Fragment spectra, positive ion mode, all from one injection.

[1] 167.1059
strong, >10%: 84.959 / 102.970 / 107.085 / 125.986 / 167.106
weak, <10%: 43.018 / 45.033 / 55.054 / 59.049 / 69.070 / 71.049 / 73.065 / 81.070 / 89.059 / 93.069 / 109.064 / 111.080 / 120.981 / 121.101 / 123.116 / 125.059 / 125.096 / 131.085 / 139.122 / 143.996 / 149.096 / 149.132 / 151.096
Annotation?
Tentative composition C10H15O2+. Some main peaks are unassigned, so the spectrum may be mixed. Eluted at 11.5 min.

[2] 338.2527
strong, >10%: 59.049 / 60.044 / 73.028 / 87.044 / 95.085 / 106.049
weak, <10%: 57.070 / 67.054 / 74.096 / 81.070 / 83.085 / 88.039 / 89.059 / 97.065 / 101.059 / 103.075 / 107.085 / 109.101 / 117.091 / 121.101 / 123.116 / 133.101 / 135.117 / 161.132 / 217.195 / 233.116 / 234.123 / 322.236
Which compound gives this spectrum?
The ion is C16H36NO6+. A better scan would help confirm this. Estimated probability 0.95. Eluted at 11.5 min.
Annotated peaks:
- m/z 59.049 C3H7O+
- m/z 73.028 C3H5O2+
- m/z 81.070 C6H9+
- m/z 87.044 C4H7O2+
- m/z 95.085 C7H11+
- m/z 101.059 C5H9O2+
- m/z 109.101 C8H13+
- m/z 121.101 C9H13+
- m/z 135.117 C10H15+

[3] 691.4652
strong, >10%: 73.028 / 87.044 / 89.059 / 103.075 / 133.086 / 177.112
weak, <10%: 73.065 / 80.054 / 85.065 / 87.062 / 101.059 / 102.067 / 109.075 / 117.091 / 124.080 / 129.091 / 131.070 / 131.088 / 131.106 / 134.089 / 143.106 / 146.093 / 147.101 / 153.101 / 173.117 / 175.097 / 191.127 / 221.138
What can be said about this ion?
Fragments with one fitting formula: 147.101 C7H15O3+, 129.091 C7H13O2+, 103.075 C5H11O2+, 101.059 C5H9O2+, 89.059 C4H9O2+, 87.044 C4H7O2+, 85.065 C5H9O+, 73.028 C3H5O2+. Formula: undetermined. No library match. Eluted at 11.5 min.

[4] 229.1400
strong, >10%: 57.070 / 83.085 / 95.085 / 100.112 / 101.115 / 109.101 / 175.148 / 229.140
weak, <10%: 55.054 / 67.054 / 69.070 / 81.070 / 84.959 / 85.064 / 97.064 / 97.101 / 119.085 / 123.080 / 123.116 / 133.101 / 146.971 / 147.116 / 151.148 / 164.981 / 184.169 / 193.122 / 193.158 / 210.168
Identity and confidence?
Tentative composition C10H22NaO4+. This ion alone may not settle the call. Estimated probability 0.65. Eluted at 11.5 min.
Annotated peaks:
- m/z 55.054 C4H7+
- m/z 57.070 C4H9+
- m/z 67.054 C5H7+
- m/z 69.070 C5H9+
- m/z 81.070 C6H9+
- m/z 83.085 C6H11+
- m/z 85.064 C5H9O+
- m/z 95.085 C7H11+
- m/z 97.064 C6H9O+
- m/z 97.101 C7H13+
- m/z 109.101 C8H13+
- m/z 119.085 C9H11+
- m/z 123.080 C8H11O+
- m/z 123.116 C9H15+
- m/z 229.140 C10H22NaO4+ precursor

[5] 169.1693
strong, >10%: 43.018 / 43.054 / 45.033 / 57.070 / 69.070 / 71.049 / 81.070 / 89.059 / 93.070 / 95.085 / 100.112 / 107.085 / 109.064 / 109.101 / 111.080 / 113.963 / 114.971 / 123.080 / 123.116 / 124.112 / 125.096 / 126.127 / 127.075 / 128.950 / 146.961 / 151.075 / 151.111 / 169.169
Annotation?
Tentative composition C10H21N2+. Eluted at 11.6 min.

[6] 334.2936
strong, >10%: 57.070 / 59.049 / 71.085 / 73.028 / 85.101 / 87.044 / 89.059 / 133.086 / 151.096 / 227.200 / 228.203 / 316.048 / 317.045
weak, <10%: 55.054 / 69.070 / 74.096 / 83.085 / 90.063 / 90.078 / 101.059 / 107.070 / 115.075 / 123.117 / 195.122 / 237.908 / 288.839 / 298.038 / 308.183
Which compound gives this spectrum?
Tentative composition C18H40NO4+. Estimated probability 0.59. Eluted at 11.5 min.
Ranked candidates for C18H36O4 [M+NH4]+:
- 2-[2-(2-dodec-1-enoxyethoxy)ethoxy]ethanol, CCCCCCCCCCC=COCCOCCOCCO 0.25
- other 0.75
Annotated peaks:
- m/z 55.054 C4H7+
- m/z 57.070 C4H9+
- m/z 59.049 C3H7O+
- m/z 71.085 C5H11+
- m/z 73.028 C3H5O2+
- m/z 85.101 C6H13+
- m/z 87.044 C4H7O2+
- m/z 107.070 C4H11O3+
- m/z 115.075 C6H11O2+
- m/z 151.096 C6H15O4+

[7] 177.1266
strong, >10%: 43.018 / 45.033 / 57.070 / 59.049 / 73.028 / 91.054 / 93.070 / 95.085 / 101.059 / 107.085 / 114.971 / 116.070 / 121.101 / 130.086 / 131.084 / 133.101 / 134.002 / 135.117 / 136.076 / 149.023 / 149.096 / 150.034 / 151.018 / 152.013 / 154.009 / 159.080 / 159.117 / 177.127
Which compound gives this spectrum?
Likely formula C12H16O ([M+H]+, ion C12H17O+). Eluted at 11.6 min.

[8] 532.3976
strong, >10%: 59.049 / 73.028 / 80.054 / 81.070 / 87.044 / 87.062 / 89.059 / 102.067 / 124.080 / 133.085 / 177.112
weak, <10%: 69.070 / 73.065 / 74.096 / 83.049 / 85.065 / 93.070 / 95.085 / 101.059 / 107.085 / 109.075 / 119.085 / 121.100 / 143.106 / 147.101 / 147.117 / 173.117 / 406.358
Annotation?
Fragments with one fitting formula: 173.117 C9H17O3+, 147.117 C11H15+, 147.101 C7H15O3+, 143.106 C8H15O2+, 121.100 C9H13+, 119.085 C9H11+, 107.085 C8H11+, 101.059 C5H9O2+, 95.085 C7H11+, 93.070 C7H9+, 89.059 C4H9O2+, 87.044 C4H7O2+, 85.065 C5H9O+, 83.049 C5H7O+, 81.070 C6H9+, 74.096 C4H12N+, 73.065 C4H9O+, 73.028 C3H5O2+, 69.070 C5H9+, 59.049 C3H7O+. Formula: undetermined. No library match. Eluted at 11.5 min.

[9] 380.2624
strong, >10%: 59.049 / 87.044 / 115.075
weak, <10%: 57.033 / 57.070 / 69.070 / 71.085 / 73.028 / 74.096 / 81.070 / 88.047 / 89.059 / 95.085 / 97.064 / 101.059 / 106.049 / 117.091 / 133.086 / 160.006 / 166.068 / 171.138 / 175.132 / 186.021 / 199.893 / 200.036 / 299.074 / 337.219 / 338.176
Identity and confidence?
Candidate ion formulas, none certain: C18H38NO7+, score 0.71. Top candidate: [M+NH4]+ of C18H34O7. Assuming C18H38NO7+: fragment formulas: 171.138 C10H19O2+, 117.091 C6H13O2+, 115.075 C6H11O2+, 101.059 C5H9O2+, 89.059 C4H9O2+, 87.044 C4H7O2+, 59.049 C3H7O+. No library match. Eluted at 11.5 min.

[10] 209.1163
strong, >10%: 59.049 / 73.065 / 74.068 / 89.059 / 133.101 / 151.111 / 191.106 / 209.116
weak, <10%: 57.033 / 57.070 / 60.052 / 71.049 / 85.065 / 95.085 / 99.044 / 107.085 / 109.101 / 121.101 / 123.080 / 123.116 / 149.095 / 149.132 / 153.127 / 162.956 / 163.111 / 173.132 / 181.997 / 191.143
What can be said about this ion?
Likely formula C12H16O3 ([M+H]+, ion C12H17O3+). Estimated probability 0.86. Eluted at 11.5 min.
Annotated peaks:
- m/z 57.033 C3H5O+
- m/z 57.070 C4H9+
- m/z 59.049 C3H7O+
- m/z 71.049 C4H7O+
- m/z 73.065 C4H9O+
- m/z 85.065 C5H9O+
- m/z 95.085 C7H11+
- m/z 99.044 C5H7O2+
- m/z 107.085 C8H11+
- m/z 109.101 C8H13+
- m/z 121.101 C9H13+ loss of C3H4O3
- m/z 123.080 C8H11O+ loss of C4H6O2
- m/z 123.116 C9H15+ loss of C3H2O3
- m/z 149.095 C10H13O+ loss of C2H4O2
- m/z 151.111 C10H15O+ loss of C2H2O2
- m/z 153.127 C10H17O+ loss of C2O2
- m/z 163.111 C11H15O+ loss of CH2O2
- m/z 191.106 C12H15O2+ loss of H2O
- m/z 209.116 C12H17O3+ precursor

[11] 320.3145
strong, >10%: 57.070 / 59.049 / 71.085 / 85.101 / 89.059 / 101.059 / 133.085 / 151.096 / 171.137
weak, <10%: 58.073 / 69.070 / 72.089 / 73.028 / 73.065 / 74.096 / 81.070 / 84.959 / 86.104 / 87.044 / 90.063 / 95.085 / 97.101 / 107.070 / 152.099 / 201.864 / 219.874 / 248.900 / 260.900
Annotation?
Tentative composition C18H42NO3+. Estimated probability 0.70. Eluted at 11.5 min.
Ranked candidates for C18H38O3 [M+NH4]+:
- 2-(2-tetradecoxyethoxy)ethanol, CCCCCCCCCCCCCCOCCOCCO 0.23
- other 0.77
Annotated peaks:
- m/z 57.070 C4H9+
- m/z 59.049 C3H7O+
- m/z 71.085 C5H11+
- m/z 73.028 C3H5O2+
- m/z 85.101 C6H13+
- m/z 101.059 C5H9O2+
- m/z 107.070 C4H11O3+
- m/z 171.137 C10H19O2+

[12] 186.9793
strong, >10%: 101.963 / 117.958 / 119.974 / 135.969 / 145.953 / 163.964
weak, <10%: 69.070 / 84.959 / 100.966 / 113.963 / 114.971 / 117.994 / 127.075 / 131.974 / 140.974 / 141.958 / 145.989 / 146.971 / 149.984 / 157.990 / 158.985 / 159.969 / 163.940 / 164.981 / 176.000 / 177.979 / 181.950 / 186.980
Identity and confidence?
Likely inorganic or metal-containing ion. Estimated probability 0.80. Eluted at 11.5 min.

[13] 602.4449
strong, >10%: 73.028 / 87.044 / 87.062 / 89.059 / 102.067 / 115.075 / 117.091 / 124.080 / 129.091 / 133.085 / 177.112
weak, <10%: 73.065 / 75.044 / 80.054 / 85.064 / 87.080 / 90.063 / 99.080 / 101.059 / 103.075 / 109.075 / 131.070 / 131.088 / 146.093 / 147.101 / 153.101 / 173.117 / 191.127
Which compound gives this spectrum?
Likely formula C29H60O11 ([M+NH4]+, ion C29H64NO11+). Estimated probability 0.84. Eluted at 11.6 min.
Annotated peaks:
- m/z 73.028 C3H5O2+
- m/z 73.065 C4H9O+
- m/z 75.044 C3H7O2+
- m/z 85.064 C5H9O+
- m/z 87.044 C4H7O2+
- m/z 89.059 C4H9O2+
- m/z 99.080 C6H11O+
- m/z 101.059 C5H9O2+
- m/z 103.075 C5H11O2+
- m/z 115.075 C6H11O2+
- m/z 117.091 C6H13O2+
- m/z 129.091 C7H13O2+
- m/z 131.070 C6H11O3+
- m/z 147.101 C7H15O3+
- m/z 173.117 C9H17O3+
- m/z 177.112 C8H17O4+
- m/z 191.127 C9H19O4+

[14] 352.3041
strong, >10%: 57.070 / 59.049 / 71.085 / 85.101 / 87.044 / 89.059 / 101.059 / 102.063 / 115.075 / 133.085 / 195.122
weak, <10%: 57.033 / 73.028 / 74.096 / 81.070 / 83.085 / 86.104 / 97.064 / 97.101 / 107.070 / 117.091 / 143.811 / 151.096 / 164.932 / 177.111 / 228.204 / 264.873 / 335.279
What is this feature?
[M+NH4]+ of C18H38O5; a weak lead is 2-[2-[2-(2-decoxyethoxy)ethoxy]ethoxy]ethanol, CCCCCCCCCCOCCOCCOCCOCCO or something close to it. Estimated probability 0.51. Eluted at 11.5 min.
Annotated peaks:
- m/z 57.033 C3H5O+
- m/z 57.070 C4H9+
- m/z 59.049 C3H7O+
- m/z 71.085 C5H11+
- m/z 73.028 C3H5O2+
- m/z 83.085 C6H11+
- m/z 85.101 C6H13+
- m/z 87.044 C4H7O2+
- m/z 101.059 C5H9O2+
- m/z 107.070 C4H11O3+
- m/z 115.075 C6H11O2+
- m/z 195.122 C8H19O5+

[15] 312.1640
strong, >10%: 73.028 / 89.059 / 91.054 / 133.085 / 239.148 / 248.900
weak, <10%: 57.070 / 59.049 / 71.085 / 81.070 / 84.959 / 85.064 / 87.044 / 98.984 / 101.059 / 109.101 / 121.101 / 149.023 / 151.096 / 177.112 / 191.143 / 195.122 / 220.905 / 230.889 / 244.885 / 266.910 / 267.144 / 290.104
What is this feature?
Likely formula C12H22O8 ([M+NH4]+, ion C12H26NO8+). Estimated probability 0.77. Eluted at 11.5 min.
Ranked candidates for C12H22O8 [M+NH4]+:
- O=COCCOCCOCCOCCOCCOC=O (in silico) 0.14
- O=C(O)CCOCCOCCOCCOCCC(=O)O 0.07
- other 0.79
Annotated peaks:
- m/z 57.070 C4H9+
- m/z 59.049 C3H7O+
- m/z 73.028 C3H5O2+
- m/z 89.059 C4H9O2+
- m/z 91.054 C7H7+
- m/z 101.059 C5H9O2+
- m/z 149.023 C8H5O3+
- m/z 177.112 C8H17O4+
- m/z 195.122 C8H19O5+
- m/z 239.148 C10H23O6+ loss of C2H3NO2
- m/z 267.144 C11H23O7+ loss of CH3NO

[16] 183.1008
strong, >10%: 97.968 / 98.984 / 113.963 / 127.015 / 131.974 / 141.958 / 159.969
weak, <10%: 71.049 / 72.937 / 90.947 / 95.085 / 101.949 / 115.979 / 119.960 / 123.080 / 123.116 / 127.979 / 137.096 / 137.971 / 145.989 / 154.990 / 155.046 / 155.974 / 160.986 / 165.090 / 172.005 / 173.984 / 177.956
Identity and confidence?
Tentative composition C10H15O3+. A better scan would help confirm this. Some main peaks are unassigned, so the spectrum may be mixed. Eluted at 11.4 min.

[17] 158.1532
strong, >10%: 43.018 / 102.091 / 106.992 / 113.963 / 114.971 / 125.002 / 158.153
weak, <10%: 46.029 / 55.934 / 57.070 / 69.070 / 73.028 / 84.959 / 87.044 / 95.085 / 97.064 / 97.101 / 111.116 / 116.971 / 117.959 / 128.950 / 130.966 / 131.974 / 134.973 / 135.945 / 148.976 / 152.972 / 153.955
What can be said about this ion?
Likely formula C9H19NO ([M+H]+, ion C9H20NO+). Eluted at 11.5 min.

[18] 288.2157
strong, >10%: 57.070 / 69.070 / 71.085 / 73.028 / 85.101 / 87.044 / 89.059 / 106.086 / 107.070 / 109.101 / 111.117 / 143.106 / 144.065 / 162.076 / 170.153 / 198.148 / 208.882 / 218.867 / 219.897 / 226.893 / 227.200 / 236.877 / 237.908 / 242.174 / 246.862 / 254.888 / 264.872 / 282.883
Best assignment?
Tentative composition C15H30NO4+. Estimated probability 0.75. Eluted at 11.5 min.
Annotated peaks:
- m/z 57.070 C4H9+
- m/z 69.070 C5H9+
- m/z 71.085 C5H11+
- m/z 73.028 C3H5O2+
- m/z 85.101 C6H13+
- m/z 87.044 C4H7O2+
- m/z 106.086 C4H12NO2+
- m/z 107.070 C4H11O3+
- m/z 109.101 C8H13+
- m/z 111.117 C8H15+
- m/z 143.106 C8H15O2+
- m/z 144.065 C6H10NO3+
- m/z 162.076 C6H12NO4+
- m/z 170.153 C10H20NO+
- m/z 198.148 C11H20NO2+ loss of C4H10O2
- m/z 227.200 C14H27O2+ loss of CH3NO2
- m/z 242.174 C13H24NO3+ loss of C2H6O

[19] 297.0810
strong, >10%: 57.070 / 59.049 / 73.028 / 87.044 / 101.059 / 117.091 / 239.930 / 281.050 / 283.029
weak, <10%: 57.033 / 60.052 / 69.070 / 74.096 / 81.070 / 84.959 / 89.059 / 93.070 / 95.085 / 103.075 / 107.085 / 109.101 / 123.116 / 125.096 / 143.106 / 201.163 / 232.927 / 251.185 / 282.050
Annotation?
Likely metal adduct ion. A better scan would help confirm this. Estimated probability 0.71. Eluted at 11.5 min.

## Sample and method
Species: Archangium primigenium
Acquired on: Orbitrap Fusion
Method: Orbitrap Fusion
Project: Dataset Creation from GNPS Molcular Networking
